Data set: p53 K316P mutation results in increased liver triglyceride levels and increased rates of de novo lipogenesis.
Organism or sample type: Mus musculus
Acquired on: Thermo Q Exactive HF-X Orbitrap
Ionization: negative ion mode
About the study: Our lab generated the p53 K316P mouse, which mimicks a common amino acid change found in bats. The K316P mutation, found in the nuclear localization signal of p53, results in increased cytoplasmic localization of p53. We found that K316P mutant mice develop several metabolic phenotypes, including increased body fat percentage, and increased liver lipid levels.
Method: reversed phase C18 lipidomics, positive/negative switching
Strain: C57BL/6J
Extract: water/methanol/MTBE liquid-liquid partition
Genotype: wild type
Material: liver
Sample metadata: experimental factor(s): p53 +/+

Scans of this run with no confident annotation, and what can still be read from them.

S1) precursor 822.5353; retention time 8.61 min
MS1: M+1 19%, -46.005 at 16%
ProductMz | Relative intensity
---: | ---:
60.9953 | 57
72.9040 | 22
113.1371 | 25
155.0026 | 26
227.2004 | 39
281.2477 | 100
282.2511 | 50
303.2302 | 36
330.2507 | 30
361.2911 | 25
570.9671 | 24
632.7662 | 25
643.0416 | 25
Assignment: Composition C46H78O10P-; not identified further. The selected precursor is its M+1 isotope peak.

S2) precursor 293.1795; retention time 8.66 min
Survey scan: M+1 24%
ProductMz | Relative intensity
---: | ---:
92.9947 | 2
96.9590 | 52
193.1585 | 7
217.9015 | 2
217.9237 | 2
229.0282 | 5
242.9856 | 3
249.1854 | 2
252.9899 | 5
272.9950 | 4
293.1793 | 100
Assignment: Likely formula C14H30O4S ([M-H]-, ion C14H29O4S-).

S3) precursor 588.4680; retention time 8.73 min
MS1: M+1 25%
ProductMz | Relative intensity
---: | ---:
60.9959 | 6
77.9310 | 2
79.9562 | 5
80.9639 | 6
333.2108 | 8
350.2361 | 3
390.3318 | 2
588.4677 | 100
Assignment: Likely formula C33H67NO5S ([M-H]-, ion C33H66NO5S-).

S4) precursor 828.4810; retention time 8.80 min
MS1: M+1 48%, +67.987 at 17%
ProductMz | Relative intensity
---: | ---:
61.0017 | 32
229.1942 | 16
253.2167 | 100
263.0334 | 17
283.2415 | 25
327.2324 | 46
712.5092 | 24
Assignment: Likely the lipid PE 38:7 (C43H72NO8P, [M-H+HCOONa]-). Another ion of the same compound would help confirm this. (p = 0.90)

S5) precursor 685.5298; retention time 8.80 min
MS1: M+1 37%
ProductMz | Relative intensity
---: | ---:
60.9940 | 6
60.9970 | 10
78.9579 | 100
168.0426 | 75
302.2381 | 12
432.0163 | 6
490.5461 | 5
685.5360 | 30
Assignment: Best ion formula, uncertain: C38H74N2O6P-.

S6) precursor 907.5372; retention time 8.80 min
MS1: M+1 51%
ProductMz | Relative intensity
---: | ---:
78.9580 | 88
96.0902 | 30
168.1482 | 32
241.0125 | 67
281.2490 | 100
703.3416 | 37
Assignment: Likely formula C49H81O13P ([M-H]-, ion C49H80O13P-).

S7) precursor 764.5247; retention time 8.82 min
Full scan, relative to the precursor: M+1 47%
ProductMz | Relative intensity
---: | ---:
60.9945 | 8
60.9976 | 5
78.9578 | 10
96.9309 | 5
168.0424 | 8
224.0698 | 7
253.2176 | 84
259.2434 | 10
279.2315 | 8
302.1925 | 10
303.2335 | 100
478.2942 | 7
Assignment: Likely formula C43H76NO8P ([M-H]-, ion C43H75NO8P-). Likely class: Glycerophospholipids. (p = 0.96).
Chance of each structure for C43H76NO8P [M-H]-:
- CCCCCC=CCC=CCC=CCC=CCCCC(=O)OC(COC(=O)CCCCCCCC=CCCCCCC)COP(=O)(O)OCCN(C)C (0.29)
- CCCCCC=CCC=CCC=CCC=CCCCC(=O)OCC(COP(=O)(O)OCCN(C)C)OC(=O)CCCCCCCC=CCCCCCC (0.17)
- other (0.54)

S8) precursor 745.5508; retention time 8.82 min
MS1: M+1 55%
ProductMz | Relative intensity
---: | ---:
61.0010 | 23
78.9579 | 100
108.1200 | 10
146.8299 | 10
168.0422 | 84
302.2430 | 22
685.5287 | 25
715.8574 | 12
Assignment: Best ion formula, uncertain: C40H78N2O8P-. Another ion of the same compound would help confirm this.

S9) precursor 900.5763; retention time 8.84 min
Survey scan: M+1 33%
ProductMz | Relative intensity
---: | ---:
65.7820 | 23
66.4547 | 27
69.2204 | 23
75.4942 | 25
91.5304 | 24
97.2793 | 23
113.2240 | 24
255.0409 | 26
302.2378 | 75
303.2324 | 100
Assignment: Best ion formula, uncertain: C51H83NO10P-. A better scan would help confirm this.

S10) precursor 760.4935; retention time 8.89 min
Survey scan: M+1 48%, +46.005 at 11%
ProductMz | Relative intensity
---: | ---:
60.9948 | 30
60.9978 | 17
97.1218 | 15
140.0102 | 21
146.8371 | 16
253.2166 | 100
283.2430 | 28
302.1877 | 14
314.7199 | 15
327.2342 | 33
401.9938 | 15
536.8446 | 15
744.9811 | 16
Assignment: Composition C43H71NO8P-; not identified further. A better scan would help confirm this.

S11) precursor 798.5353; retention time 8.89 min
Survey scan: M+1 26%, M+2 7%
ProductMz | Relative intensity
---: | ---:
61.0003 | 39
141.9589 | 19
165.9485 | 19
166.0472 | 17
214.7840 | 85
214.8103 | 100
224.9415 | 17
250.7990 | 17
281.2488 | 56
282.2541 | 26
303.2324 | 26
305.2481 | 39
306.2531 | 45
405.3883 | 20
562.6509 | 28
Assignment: Best ion formula, uncertain: C44H78O10P-. The selected precursor is its M+1 isotope peak.

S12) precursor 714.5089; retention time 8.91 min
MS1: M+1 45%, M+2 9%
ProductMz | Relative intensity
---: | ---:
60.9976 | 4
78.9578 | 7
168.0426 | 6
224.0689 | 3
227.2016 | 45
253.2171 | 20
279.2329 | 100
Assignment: Likely formula C39H74NO8P ([M-H]-, ion C39H73NO8P-). (p = 0.96).
Chance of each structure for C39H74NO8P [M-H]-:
- CCCCCC=CCC=CCCCCCCCC(=O)OC(COC(=O)CCCCCCCCCCCCC)COP(=O)(O)OCCN(C)C (0.26)
- CCCCCC=CCC=CCCCCCCCC(=O)OCC(COP(=O)(O)OCCN(C)C)OC(=O)CCCCCCCCCCCCC (0.22)
- other (0.52)

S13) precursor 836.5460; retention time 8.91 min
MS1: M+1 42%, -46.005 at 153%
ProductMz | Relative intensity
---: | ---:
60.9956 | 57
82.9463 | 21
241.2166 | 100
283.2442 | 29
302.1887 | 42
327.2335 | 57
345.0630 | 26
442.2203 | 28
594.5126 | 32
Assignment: Composition C46H79NO10P-; not identified further.

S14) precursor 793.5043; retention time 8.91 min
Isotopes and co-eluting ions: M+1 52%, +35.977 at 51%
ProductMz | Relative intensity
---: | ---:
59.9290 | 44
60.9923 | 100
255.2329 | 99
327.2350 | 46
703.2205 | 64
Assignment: Best ion formula, uncertain: C44H74O10P-.

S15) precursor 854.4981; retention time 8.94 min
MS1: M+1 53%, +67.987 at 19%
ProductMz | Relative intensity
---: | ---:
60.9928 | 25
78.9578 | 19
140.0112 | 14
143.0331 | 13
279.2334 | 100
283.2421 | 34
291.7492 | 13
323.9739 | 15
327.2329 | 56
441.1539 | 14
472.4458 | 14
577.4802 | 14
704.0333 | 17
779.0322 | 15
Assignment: Best ion formula, uncertain: C48H73NO10P-. (p = 0.57)

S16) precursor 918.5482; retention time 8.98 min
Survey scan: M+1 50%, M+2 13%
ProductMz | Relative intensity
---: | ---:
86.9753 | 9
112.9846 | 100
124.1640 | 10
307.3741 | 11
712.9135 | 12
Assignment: Composition C48H82NNaO12P-; not identified further. Another ion of the same compound would help confirm this.

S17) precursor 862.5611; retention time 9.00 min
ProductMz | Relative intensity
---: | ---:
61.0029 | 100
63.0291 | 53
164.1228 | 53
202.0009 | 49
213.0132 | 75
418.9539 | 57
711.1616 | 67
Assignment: Best ion formula, uncertain: C48H81NO10P-. Some main peaks are unassigned, so the spectrum may be mixed. The spectrum may be mixed.

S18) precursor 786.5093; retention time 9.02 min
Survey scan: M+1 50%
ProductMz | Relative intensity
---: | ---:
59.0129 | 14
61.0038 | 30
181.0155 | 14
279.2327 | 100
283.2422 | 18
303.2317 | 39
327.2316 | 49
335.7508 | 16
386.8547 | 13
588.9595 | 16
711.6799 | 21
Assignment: Likely formula C45H74NO8P ([M-H]-, ion C45H73NO8P-).

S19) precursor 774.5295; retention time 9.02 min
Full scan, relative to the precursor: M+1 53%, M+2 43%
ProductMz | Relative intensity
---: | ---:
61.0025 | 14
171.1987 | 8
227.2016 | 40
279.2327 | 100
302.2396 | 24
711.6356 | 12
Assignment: Likely formula C40H76NO8P ([M+HCOO]-, ion C41H77NO10P-). (p = 0.71)

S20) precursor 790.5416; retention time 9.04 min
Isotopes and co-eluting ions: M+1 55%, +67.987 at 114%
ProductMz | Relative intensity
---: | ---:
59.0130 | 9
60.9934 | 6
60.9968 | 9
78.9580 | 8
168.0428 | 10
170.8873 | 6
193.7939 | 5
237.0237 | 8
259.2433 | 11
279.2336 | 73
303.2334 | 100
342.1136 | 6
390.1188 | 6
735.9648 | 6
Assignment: Likely formula C45H78NO8P ([M-H]-, ion C45H77NO8P-). (p = 0.94).
Chance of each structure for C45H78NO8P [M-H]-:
- PE-NMe2(20:4(5Z,8Z,11Z,14Z)/18:2(9Z,12Z)), CCCCCC=CCC=CCC=CCC=CCCCC(=O)OCC(COP(=O)(O)OCCN(C)C)OC(=O)CCCCCCCC=CCC=CCCCCC (0.30)
- PE-NMe2(18:2(9Z,12Z)/20:4(5Z,8Z,11Z,14Z)), CCCCCC=CCC=CCC=CCC=CCCCC(=O)OC(COC(=O)CCCCCCCC=CCC=CCCCCC)COP(=O)(O)OCCN(C)C (0.29)
- other (0.41)

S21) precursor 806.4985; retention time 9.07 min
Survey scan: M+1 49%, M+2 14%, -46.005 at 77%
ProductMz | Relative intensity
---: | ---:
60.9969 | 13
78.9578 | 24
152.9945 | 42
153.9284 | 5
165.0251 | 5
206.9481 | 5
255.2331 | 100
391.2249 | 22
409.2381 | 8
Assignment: Composition C44H73NO10P-; not identified further. Another ion of the same compound would help confirm this.

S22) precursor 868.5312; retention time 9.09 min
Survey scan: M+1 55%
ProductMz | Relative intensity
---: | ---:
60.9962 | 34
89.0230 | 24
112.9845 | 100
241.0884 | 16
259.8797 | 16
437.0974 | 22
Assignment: Composition C44H80NNaO12P-; not identified further. Another ion of the same compound would help confirm this.
